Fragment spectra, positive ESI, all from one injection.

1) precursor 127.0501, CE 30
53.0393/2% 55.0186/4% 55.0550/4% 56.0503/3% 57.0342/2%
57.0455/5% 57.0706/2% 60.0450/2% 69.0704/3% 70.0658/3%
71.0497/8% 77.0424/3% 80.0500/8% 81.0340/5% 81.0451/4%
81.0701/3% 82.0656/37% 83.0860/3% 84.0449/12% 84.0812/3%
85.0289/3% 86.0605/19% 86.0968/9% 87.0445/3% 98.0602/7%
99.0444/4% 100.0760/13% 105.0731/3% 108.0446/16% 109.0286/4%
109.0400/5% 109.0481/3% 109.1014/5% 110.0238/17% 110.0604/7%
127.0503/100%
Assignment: C5H7N2O2+; most likely C5H6N2O2 as [M+H]+. No structure assigned. The spectrum may be mixed. Retention time: 11.9 min.

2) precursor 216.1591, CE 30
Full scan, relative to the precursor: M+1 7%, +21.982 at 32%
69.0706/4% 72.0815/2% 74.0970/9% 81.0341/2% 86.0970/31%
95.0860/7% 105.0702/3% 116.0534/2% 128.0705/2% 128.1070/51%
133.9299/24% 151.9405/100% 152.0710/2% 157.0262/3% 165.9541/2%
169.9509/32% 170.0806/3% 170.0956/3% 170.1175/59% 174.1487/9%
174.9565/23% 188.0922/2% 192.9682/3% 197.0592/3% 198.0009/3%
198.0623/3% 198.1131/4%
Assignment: The ion is C11H22NO3+. Much of the strong signal is not assigned to this ion. Retention time: 11.9 min.

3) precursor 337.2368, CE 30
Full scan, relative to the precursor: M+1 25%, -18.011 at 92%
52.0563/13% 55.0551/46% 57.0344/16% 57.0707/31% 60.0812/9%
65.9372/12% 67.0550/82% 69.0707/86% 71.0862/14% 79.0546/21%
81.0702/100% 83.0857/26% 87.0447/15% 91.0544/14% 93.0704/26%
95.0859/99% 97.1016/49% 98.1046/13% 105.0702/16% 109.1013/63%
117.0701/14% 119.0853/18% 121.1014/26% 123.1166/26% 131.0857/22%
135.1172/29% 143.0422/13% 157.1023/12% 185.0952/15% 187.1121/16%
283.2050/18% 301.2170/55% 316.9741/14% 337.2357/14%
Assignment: [M+H-H2O]+ of C20H34O5; probably dinoprost, CCCCCC(O)C=CC1C(O)CC(O)C1CC=CCCCC(=O)O or a near isomer. This scan alone may not settle the call. Retention time: 11.9 min.
Annotated peaks: m/z 55.0551 C4H7+; m/z 57.0344 C3H5O+; m/z 57.0707 C4H9+; m/z 67.0550 C5H7+; m/z 69.0707 C5H9+; m/z 71.0862 C5H11+; m/z 79.0546 C6H7+; m/z 81.0702 C6H9+; m/z 83.0857 C6H11+; m/z 87.0447 C4H7O2+; m/z 91.0544 C7H7+; m/z 93.0704 C7H9+; m/z 95.0859 C7H11+; m/z 97.1016 C7H13+; m/z 105.0702 C8H9+; m/z 109.1013 C8H13+; m/z 117.0701 C9H9+; m/z 119.0853 C9H11+; m/z 121.1014 C9H13+; m/z 123.1166 C9H15+; m/z 131.0857 C10H11+; m/z 135.1172 C10H15+; m/z 157.1023 C12H13+; m/z 301.2170 C20H29O2+; m/z 337.2357 C20H33O4+ (precursor)
Structure candidates, most likely first: dinoprost, CCCCCC(O)C=CC1C(O)CC(O)C1CC=CCCCC(=O)O as [M+H-H2O]+: 0.41; PGB1, CCCCCC(O)C=CC1=C(CCCCCCC(=O)O)C(=O)CC1 as [M+H]+: 0.24; CCCCCCC=C(O)C1C(O)CC(O)C1CC=CCCCC(=O)O as [M+H-H2O]+: 0.08; 5-F2c-IsoP, CCCCCC=CCC1C(O)CC(O)C1C=CC(O)CCCC(=O)O as [M+H-H2O]+: 0.04; CCCCCC(O)C=CC1C(O)CC2OC(CCCC(=O)O)CCC21 as [M+H-H2O]+: 0.04; none of these: 0.19

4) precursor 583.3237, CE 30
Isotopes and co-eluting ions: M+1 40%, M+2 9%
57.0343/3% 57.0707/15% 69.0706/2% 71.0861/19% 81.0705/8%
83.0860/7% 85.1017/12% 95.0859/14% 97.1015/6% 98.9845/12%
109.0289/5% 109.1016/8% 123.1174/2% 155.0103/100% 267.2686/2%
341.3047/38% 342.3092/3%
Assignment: A weak lead: LPI 18:0, C27H53O12P, [M+H-H2O]+. Retention time: 11.9 min.
Annotated peaks: m/z 57.0707 C4H9+; m/z 71.0861 C5H11+; m/z 81.0705 C6H9+; m/z 83.0860 C6H11+; m/z 85.1017 C6H13+; m/z 95.0859 C7H11+; m/z 97.1015 C7H13+; m/z 98.9845 H4O4P+; m/z 109.0289 C6H5O2+; m/z 109.1016 C8H13+; m/z 155.0103 C3H8O5P+; m/z 341.3047 C21H41O3+

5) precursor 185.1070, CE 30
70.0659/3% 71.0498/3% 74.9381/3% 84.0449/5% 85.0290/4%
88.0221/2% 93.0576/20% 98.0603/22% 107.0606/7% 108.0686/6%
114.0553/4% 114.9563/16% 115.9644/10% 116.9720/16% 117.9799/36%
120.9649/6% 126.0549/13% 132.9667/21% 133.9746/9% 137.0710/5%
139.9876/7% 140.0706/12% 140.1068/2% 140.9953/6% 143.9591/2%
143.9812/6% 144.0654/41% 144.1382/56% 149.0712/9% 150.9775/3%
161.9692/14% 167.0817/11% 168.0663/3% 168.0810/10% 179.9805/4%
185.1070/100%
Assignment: Tentative composition C12H13N2+. The call may need more than this one scan. Much of the strong signal is not assigned to this ion. The spectrum may be mixed. Retention time: 11.9 min.

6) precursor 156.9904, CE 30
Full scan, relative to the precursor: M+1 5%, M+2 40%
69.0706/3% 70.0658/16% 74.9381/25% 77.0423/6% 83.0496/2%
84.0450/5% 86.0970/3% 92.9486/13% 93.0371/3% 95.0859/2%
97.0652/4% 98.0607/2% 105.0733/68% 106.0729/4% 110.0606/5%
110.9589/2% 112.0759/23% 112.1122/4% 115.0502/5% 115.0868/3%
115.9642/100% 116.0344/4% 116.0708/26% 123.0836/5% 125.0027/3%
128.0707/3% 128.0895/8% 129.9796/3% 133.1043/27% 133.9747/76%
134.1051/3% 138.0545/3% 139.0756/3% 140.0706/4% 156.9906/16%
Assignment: Unassigned. Retention time: 11.9 min.

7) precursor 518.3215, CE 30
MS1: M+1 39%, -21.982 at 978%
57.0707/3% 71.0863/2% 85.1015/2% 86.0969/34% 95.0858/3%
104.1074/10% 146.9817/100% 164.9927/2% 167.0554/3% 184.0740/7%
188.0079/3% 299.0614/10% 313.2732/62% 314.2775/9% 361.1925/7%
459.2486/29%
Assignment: Likely the lipid LPC 16:0 (C24H50NO7P, [M+Na]+). Retention time: 11.9 min.
Annotated peaks: m/z 86.0969 C5H12N+; m/z 104.1074 C5H14NO+; m/z 146.9817 C2H5NaO4P+; m/z 313.2732 C19H37O3+; m/z 459.2486 C21H41NaO7P+

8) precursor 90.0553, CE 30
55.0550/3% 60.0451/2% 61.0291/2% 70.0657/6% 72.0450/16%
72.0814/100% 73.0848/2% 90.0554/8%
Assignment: The ion is C3H8NO2+. Much of the strong signal is not assigned to this ion. The spectrum may be mixed. Retention time: 11.9 min.

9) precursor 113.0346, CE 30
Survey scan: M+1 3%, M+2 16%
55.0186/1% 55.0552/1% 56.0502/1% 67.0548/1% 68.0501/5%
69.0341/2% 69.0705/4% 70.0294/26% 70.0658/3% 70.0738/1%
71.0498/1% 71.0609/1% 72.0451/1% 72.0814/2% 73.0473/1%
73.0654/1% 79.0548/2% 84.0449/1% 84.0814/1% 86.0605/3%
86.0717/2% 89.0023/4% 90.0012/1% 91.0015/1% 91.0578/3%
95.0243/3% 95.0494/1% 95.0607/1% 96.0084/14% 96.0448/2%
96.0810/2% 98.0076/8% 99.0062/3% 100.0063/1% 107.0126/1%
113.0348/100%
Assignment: [M+H]+ of C4H4N2O2; best candidate, uncertain: Uracil, O=c1cc[nH]c(=O)[nH]1. Retention time: 11.9 min.
Annotated peaks: m/z 70.0294 C3H4NO+; m/z 95.0243 C4H3N2O+; m/z 96.0084 C4H2NO2+; m/z 113.0348 C4H5N2O2+ (precursor)
Structure candidates for C4H4N2O2 [M+H]+, most likely first: Uracil, O=c1cc[nH]c(=O)[nH]1: 0.55; none of these: 0.45

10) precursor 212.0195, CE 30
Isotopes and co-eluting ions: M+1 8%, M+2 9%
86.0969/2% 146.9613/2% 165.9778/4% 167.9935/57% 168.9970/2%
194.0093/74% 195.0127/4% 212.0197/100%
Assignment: Likely 2-(1,3-benzothiazol-2-ylsulfanyl)ethanol, OCCSc1nc2ccccc2s1 (C9H9NOS2, [M+H]+). Likely class: Benzothiazoles. Retention time: 11.9 min.
Annotated peaks: m/z 165.9778 C7H4NS2+; m/z 167.9935 C7H6NS2+; m/z 194.0093 C9H8NS2+; m/z 212.0197 C9H10NOS2+ (precursor)
Structure candidates for C9H9NOS2 [M+H]+, most likely first: 2-(1,3-benzothiazol-2-ylsulfanyl)ethanol, OCCSc1nc2ccccc2s1: 0.79; none of these: 0.21

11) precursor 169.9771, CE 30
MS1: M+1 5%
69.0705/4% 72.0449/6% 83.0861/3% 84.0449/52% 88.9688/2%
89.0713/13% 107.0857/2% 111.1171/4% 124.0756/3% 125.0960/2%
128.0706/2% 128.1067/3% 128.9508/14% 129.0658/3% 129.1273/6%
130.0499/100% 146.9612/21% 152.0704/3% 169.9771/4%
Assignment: Reads as iron adduct ion (FeC4H6N2O2+). Retention time: 11.9 min.

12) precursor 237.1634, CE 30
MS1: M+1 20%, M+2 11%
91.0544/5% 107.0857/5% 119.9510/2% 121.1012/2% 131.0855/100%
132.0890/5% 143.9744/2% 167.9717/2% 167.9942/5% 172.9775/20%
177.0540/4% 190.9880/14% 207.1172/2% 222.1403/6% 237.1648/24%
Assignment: The ion is C18H21+. This scan alone may not settle the call. Retention time: 11.9 min.
Annotated peaks: m/z 91.0544 C7H7+; m/z 107.0857 C8H11+; m/z 131.0855 C10H11+; m/z 237.1648 C18H21+ (precursor)
Structure candidates, most likely first: 1,1-bis(3,5-dimethylphenyl)ethanol, Cc1cc(C)cc(C(C)(O)c2cc(C)cc(C)c2)c1 as [M+H-H2O]+: 0.07; 4-[1-(3,4-dimethylphenyl)ethenyl]-1,2-dimethylbenzene, C=C(c1ccc(C)c(C)c1)c1ccc(C)c(C)c1 as [M+H]+: 0.04; 1-[1-(3,5-dimethylphenyl)ethenyl]-3,5-dimethylbenzene, C=C(c1cc(C)cc(C)c1)c1cc(C)cc(C)c1 as [M+H]+: 0.04; 1,1-bis(2,5-dimethylphenyl)ethanol, Cc1ccc(C)c(C(C)(O)c2cc(C)ccc2C)c1 as [M+H-H2O]+: 0.03; none of these: 0.82

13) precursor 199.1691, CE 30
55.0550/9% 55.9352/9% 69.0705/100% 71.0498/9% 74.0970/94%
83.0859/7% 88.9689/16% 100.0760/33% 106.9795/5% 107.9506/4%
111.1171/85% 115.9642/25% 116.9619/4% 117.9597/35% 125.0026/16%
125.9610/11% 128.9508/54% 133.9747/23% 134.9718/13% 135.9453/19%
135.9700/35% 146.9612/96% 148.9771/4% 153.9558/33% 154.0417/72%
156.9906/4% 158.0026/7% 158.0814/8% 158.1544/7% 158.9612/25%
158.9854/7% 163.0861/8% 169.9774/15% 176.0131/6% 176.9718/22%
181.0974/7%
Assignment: The ion is C12H23O2+. Much of the strong signal is not assigned to this ion. The spectrum may be mixed. Retention time: 11.9 min.

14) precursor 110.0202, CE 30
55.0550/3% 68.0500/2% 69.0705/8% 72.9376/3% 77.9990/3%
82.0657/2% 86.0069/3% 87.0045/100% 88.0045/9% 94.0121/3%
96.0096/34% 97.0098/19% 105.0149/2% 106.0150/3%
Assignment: Reads as magnesium adduct ion (MgC2H4N3O+). This scan alone may not settle the call. Retention time: 11.9 min.

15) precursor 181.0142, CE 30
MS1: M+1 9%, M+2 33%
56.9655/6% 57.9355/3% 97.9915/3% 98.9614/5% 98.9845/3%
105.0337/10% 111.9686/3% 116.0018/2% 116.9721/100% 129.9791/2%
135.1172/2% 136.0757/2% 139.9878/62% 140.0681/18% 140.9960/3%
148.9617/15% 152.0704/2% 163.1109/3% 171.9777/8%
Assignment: Reads as inorganic or metal-containing ion. Retention time: 11.9 min.

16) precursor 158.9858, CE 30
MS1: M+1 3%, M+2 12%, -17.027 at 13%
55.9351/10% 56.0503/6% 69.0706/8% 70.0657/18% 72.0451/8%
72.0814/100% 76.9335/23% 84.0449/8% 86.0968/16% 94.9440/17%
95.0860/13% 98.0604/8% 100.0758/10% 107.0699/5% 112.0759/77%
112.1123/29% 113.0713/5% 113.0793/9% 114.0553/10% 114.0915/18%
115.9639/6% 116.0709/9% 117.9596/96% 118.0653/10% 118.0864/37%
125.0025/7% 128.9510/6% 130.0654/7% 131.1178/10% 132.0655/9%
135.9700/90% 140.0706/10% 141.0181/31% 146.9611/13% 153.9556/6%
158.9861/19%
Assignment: Unassigned. Retention time: 11.9 min.

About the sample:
Organism or sample type: Mus musculus
Mass spectrometer: Thermo Q Exactive Orbitrap
Treatment: unilateral ischemia-reperfusion (UIR)
Strain: C57BL/6
Time: day 21 after surgery
Material: kidney
Method: positive mode
Run details: surgery: UIR
Data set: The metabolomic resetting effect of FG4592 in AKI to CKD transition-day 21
